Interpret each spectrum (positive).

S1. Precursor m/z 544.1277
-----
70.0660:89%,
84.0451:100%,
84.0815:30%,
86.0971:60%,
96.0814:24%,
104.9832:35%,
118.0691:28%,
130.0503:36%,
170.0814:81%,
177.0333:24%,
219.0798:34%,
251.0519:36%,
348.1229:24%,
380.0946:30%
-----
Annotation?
By mass alone: 170.0814 C8H12NO3+, 130.0503 C5H8NO3+, 96.0814 C6H10N+. Collision energy 27.5.

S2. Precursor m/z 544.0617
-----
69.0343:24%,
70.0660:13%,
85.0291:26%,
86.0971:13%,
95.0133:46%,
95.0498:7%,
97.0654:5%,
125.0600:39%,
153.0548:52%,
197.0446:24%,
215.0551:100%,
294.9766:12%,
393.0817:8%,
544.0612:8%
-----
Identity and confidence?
Tentative formulas, best first: C17H24NO15P2+ 0.08. By mass alone: 153.0548 C8H9O3+, 125.0600 C7H9O2+, 97.0654 C6H9O+, 95.0133 C5H3O2+. Collision energy 27.5.

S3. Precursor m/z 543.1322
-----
260.0446:2%,
261.0464:4% [C6H13O11+],
321.0663:1% [C8H17O13+],
363.0704:5%,
381.0798:19% [C15H18NaO10+],
543.1325:100% [precursor]
-----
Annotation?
Tentative composition C21H28NaO15+. Collision energy 27.5.

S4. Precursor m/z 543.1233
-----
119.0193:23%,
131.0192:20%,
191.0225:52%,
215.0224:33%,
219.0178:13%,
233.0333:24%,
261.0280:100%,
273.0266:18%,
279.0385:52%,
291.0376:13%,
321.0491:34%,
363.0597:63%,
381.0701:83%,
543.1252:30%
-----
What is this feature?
Mass differences fit C6H10O5 to 381.0701, C6H12O6 to 363.0597, C12H20O10 to 219.0178. Collision energy 27.5.

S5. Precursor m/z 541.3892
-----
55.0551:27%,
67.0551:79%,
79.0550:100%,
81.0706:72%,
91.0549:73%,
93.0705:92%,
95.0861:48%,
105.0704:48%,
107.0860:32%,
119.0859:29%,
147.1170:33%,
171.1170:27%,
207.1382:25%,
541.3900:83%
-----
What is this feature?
By mass alone: 171.1170 C13H15+, 147.1170 C11H15+, 119.0859 C9H11+, 107.0860 C8H11+, 105.0704 C8H9+, 95.0861 C7H11+, 93.0705 C7H9+. Collision energy 27.5.

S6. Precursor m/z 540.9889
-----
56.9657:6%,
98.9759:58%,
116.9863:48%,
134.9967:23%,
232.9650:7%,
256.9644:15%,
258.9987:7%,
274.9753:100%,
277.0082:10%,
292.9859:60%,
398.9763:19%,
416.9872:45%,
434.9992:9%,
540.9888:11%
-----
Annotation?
Reads as inorganic or metal-containing ion. Collision energy 27.5.

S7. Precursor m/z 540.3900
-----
57.0708:38% [C4H9+],
70.0660:29%,
81.0706:24% [C6H9+],
88.0764:39%,
89.0604:100%,
95.0861:18% [C7H11+],
102.0919:31%,
133.0862:68%,
177.1123:19%,
256.2638:66% [C16H34NO+],
283.2636:31% [C18H35O2+],
284.2951:26% [C18H38NO+],
311.2946:74% [C20H39O2+],
327.2012:46%
-----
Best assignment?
Tentative composition C30H54NO7+. Collision energy 27.5.

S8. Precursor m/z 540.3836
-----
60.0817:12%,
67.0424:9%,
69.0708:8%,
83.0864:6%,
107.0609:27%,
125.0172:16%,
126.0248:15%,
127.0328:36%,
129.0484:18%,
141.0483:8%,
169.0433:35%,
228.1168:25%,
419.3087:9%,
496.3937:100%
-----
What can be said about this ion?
Mass differences fit CO2 to 496.3937. By mass alone: 107.0609 C6H7N2+. Collision energy 27.5.

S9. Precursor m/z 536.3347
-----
60.0817:6% [C3H10N+],
86.0971:29% [C5H12N+],
125.0001:22% [C2H6O4P+],
184.0735:100% [C5H15NO4P+],
518.3271:5%
-----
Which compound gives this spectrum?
Ion C26H51NO8P+, likely [M+H]+ of C26H50NO8P; structure open. Class: Glycerophospholipids. Collision energy 27.5.

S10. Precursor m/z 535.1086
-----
69.0343:6% [C4H5O+],
81.0342:4% [C5H5O+],
85.0291:6% [C4H5O2+],
97.0290:14% [C5H5O2+],
145.0496:5% [C6H9O4+],
153.0184:5% [C7H5O4+],
287.0551:100% [C15H11O6+]
-----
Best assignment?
Likely UNII-Y21Y84KXUM, O=C(O)CC(=O)OCC1OC(Oc2c(-c3ccc(O)cc3)oc3cc(O)cc(O)c3c2=O)C(O)C(O)C1O or a close isomer (C24H22O14, [M+H]+). Collision energy 27.5.
Possible structures for C24H22O14 [M+H]+ (probability): UNII-Y21Y84KXUM, O=C(O)CC(=O)OCC1OC(Oc2c(-c3ccc(O)cc3)oc3cc(O)cc(O)c3c2=O)C(O)C(O)C1O 0.75 | not listed 0.25

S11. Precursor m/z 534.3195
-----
60.0817:18% [C3H10N+],
71.0737:8%,
86.0971:52% [C5H12N+],
98.9847:4% [H4O4P+],
104.1075:85% [C5H14NO+],
125.0001:31% [C2H6O4P+],
184.0736:100% [C5H15NO4P+],
434.2304:12% [C20H37NO7P+],
516.3085:7% [C26H47NO7P+],
534.3204:19% [precursor]
-----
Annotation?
Likely the lipid PC 18:2 (C26H48NO8P, [M+H]+). Collision energy 27.5.

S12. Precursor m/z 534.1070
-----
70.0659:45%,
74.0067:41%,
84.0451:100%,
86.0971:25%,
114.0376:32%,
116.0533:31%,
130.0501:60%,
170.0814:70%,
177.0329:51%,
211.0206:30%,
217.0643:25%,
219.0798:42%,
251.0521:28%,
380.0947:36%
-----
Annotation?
By mass alone: 170.0814 C8H12NO3+, 130.0501 C5H8NO3+. Collision energy 27.5.

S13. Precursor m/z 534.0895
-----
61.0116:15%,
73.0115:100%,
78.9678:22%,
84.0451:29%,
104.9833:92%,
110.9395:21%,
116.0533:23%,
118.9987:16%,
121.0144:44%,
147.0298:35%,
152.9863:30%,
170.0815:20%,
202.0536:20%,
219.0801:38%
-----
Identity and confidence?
By mass alone: 170.0815 C8H12NO3+. Collision energy 27.5.

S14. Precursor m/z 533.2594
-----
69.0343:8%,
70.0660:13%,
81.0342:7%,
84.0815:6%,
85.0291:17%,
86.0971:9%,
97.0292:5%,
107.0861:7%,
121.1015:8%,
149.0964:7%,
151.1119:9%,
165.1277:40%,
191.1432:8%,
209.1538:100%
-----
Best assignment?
Mass differences fit C12H20O10 to 209.1538. By mass alone: 165.1277 C11H17O+, 151.1119 C10H15O+, 149.0964 C10H13O+, 121.1015 C9H13+, 107.0861 C8H11+. Collision energy 27.5.

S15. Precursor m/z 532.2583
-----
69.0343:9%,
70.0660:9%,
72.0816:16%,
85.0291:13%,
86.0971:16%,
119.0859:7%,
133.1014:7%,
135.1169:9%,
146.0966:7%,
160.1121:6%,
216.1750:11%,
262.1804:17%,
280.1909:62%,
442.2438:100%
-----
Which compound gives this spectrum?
By mass alone: 160.1121 C11H14N+, 146.0966 C10H12N+, 135.1169 C10H15+, 133.1014 C10H13+, 119.0859 C9H11+. Collision energy 27.5.

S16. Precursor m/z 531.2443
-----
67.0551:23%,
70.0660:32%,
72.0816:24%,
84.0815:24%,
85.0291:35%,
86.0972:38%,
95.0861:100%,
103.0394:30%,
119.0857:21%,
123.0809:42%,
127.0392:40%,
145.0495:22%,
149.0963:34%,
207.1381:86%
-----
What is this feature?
Mass differences fit C12H20O10 to 207.1381. By mass alone: 149.0963 C10H13O+, 145.0495 C6H9O4+, 127.0392 C6H7O3+, 123.0809 C8H11O+, 119.0857 C9H11+, 103.0394 C4H7O3+, 95.0861 C7H11+. Collision energy 27.5.

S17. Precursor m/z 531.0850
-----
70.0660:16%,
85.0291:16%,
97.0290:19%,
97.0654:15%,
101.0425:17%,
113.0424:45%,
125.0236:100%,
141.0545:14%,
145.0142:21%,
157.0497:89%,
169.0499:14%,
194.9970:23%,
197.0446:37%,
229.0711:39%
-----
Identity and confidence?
By mass alone: 169.0499 C8H9O4+, 157.0497 C7H9O4+, 141.0545 C7H9O3+, 125.0236 C6H5O3+, 97.0654 C6H9O+, 97.0290 C5H5O2+. Collision energy 27.5.

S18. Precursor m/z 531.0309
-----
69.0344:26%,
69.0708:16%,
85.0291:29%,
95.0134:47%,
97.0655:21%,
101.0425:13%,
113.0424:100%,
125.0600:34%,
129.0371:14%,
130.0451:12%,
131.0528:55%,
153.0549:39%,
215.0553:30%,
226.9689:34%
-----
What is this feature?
By mass alone: 153.0549 C8H9O3+, 125.0600 C7H9O2+, 95.0134 C5H3O2+. Collision energy 27.5.

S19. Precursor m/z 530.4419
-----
57.0343:14% [C3H5O+],
57.0709:44% [C4H9+],
67.0551:54% [C5H7+],
69.0708:23% [C5H9+],
71.0865:25% [C5H11+],
81.0707:92% [C6H9+],
83.0862:15% [C6H11+],
85.0654:15% [C5H9O+],
87.0447:37% [C4H7O2+],
95.0862:91% [C7H11+],
147.1171:14% [C11H15+],
257.1751:100% [C14H25O4+],
313.2738:88% [C19H37O3+],
495.4047:64% [C30H55O5+]
-----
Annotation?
Tentative composition C30H60NO6+. Collision energy 27.5.

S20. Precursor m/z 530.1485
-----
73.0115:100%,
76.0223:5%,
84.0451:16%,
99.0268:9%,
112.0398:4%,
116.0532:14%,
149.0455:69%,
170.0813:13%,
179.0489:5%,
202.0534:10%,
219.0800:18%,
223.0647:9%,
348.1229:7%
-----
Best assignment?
Reads as siloxane background ion. Collision energy 27.5.

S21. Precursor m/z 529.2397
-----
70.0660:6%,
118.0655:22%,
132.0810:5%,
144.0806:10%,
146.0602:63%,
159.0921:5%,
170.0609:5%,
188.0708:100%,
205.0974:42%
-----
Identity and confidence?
Tentative formulas, best first: C24H37N2O11+ 0.48. By mass alone: 144.0806 C10H10N+, 118.0655 C8H8N+. Collision energy 27.5.

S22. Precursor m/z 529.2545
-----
67.0552:16% [C5H7+],
79.0551:13% [C6H7+],
81.0707:16% [C6H9+],
91.0549:7% [C7H7+],
93.0704:16% [C7H9+],
95.0861:11% [C7H11+],
107.0860:7% [C8H11+],
176.9926:23% [C3H7NaO5P+],
195.0033:54% [C3H9NaO6P+],
335.2580:9% [C21H35O3+],
437.2062:10% [C21H35NaO6P+],
455.2089:6%,
511.2426:9% [C24H41NaO8P+],
529.2538:100% [precursor]
-----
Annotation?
Likely the lipid LPG 18:3 (C24H43O9P, [M+Na]+). Collision energy 27.5.

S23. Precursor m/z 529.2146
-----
69.0343:18% [C4H5O+],
70.0660:13% [C4H8N+],
85.0291:24% [C4H5O2+],
86.0972:10% [C5H12N+],
97.0292:9% [C5H5O2+],
147.0441:9% [C9H7O2+],
147.0917:16% [C9H11N2+],
185.0970:12% [C13H13O+],
191.0818:91% [C10H11N2O2+],
216.0773:15% [C11H10N3O2+],
263.1393:11% [C14H19N2O3+],
307.1290:77% [C15H19N2O5+],
350.1349:100% [C16H20N3O6+],
512.1882:98% [C22H30N3O11+]
-----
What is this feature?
Ion C22H33N4O11+, likely [M+NH4]+ of C22H29N3O11; structure open. Collision energy 27.5.

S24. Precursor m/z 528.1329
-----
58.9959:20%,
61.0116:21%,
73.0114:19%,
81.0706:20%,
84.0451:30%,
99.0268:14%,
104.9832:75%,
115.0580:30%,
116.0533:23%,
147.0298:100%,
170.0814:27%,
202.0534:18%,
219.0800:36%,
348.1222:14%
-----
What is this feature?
By mass alone: 170.0814 C8H12NO3+. Collision energy 27.5.

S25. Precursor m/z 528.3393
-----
70.0659:100% [C4H8N+],
72.0816:16% [C4H10N+],
86.0971:20% [C5H12N+],
126.0249:5%,
157.0973:11% [C7H13N2O2+],
185.0972:19% [C13H13O+],
185.1648:4% [C10H21N2O+],
219.1340:7% [C9H19N2O4+],
229.0879:5%,
316.1867:56% [C14H26N3O5+]
-----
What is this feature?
Ion C25H46N5O7+, likely [M+H]+ of C25H45N5O7; structure open. Collision energy 27.5.

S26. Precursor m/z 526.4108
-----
55.0551:14% [C4H7+],
67.0551:100% [C5H7+],
69.0708:15% [C5H9+],
81.0707:47% [C6H9+],
83.0863:16% [C6H11+],
89.0604:38%,
95.0862:22% [C7H11+],
109.1017:64% [C8H13+],
133.0861:29%,
173.1178:21% [C9H17O3+],
229.1438:86% [C12H21O4+],
327.2028:22%,
337.2739:91% [C21H37O3+],
491.3736:59% [C30H51O5+]
-----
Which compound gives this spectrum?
Tentative composition C30H56NO6+. Collision energy 27.5.

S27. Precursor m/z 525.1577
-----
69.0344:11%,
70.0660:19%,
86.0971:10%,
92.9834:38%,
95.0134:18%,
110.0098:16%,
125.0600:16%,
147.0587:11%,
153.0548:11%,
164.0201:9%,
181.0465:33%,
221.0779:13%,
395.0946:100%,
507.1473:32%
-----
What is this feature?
Mass differences fit H2O to 507.1473. By mass alone: 153.0548 C8H9O3+, 125.0600 C7H9O2+, 95.0134 C5H3O2+. Collision energy 27.5.

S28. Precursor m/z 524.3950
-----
57.0343:14% [C3H5O+],
67.0551:100% [C5H7+],
79.0550:24% [C6H7+],
81.0707:32% [C6H9+],
91.0547:17% [C7H7+],
93.0707:21% [C7H9+],
95.0861:19% [C7H11+],
109.1016:76% [C8H13+],
119.0860:13% [C9H11+],
173.1178:23% [C9H17O3+],
229.1438:77% [C12H21O4+],
261.2205:13%,
335.2589:59% [C21H35O3+],
489.3563:34%
-----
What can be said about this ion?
Tentative composition C30H54NO6+. Collision energy 27.5.

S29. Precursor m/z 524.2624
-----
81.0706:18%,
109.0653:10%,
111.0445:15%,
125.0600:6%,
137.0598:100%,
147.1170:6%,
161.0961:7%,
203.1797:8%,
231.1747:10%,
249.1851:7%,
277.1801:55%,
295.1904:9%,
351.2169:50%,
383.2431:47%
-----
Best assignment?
Tentative formulas, best first: C23H43NO10P+ 0.28. Mass differences fit C2H8NO4P to 383.2431. By mass alone: 147.1170 C11H15+, 137.0598 C8H9O2+, 125.0600 C7H9O2+, 111.0445 C6H7O2+, 109.0653 C7H9O+. Collision energy 27.5.

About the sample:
Species named by the depositors: Allium macrostemon
MS platform: Q Exactive
Title: Reference metabolome of Allium macrostemon, several tissues, redundant spectra removed
